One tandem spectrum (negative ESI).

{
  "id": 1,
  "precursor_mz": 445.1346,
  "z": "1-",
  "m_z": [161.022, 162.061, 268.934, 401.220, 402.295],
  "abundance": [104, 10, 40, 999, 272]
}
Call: Tentative composition C19H25O12-. This scan alone may not settle the call. Some main peaks are unassigned, so the spectrum may be mixed. Retention 31.6 min. Collision energy 35.

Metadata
Listed for the study as a whole: Petroselinum crispum, blank sample
Instrument: LTQ-FT (Thermo Fisher Scientific)
Sample metadata: treatment: cultivation shelf grown; tissue: root; cultivar: Paramount
Data set: LC-MS analysis of parsley
